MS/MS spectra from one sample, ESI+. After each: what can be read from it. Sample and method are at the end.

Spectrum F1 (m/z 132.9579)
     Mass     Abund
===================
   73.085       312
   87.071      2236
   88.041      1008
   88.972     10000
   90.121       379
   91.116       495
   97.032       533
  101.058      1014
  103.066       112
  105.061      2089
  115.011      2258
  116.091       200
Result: Reads as inorganic or metal-containing ion. RT 6.7 min.

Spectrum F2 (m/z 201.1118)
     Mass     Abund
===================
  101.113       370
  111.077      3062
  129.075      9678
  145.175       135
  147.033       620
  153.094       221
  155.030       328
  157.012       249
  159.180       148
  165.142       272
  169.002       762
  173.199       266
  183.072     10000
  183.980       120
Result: Tentative composition C10H17O4+. This scan alone may not settle the call. Much of the strong signal is not assigned to this ion. RT 6.7 min.

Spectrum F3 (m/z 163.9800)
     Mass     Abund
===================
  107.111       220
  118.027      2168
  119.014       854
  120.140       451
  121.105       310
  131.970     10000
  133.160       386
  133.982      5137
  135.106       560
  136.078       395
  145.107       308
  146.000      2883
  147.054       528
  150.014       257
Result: Reads as inorganic or metal-containing ion. This scan alone may not settle the call. RT 6.7 min.

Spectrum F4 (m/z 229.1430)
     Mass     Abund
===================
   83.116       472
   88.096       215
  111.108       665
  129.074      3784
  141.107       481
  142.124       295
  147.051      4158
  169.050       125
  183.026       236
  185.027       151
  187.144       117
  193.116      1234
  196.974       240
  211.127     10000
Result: Tentative composition C12H21O4+. This scan alone may not settle the call. Much of the strong signal is not assigned to this ion. RT 6.7 min.

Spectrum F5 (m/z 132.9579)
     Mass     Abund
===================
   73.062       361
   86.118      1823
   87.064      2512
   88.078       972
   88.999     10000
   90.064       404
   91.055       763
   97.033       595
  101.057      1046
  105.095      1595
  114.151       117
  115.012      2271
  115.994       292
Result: Reads as inorganic or metal-containing ion. This scan alone may not settle the call. RT 6.7 min.

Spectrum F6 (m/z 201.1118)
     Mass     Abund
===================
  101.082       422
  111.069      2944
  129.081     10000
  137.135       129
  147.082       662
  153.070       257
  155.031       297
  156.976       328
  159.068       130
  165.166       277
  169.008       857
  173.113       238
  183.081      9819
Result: Tentative composition C10H17O4+. This scan alone may not settle the call. Much of the strong signal is not assigned to this ion. RT 6.7 min.

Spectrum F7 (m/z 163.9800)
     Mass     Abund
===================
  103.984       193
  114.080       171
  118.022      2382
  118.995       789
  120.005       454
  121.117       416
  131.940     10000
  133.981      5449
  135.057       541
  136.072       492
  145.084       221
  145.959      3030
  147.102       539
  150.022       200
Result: Reads as inorganic or metal-containing ion. RT 6.7 min.

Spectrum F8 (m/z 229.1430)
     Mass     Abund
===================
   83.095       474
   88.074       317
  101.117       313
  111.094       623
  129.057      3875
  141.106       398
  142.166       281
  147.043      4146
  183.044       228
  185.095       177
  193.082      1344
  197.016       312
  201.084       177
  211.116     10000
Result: Tentative composition C12H21O4+. This scan alone may not settle the call. Much of the strong signal is not assigned to this ion. RT 6.7 min.

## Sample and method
Source: Homo sapiens
Mass spectrometer: LTQ Orbitrap Velos (Thermo Scientific)
Preparation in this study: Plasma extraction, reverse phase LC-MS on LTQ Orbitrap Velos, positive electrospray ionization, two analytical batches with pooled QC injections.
Material: maternal plasma
Data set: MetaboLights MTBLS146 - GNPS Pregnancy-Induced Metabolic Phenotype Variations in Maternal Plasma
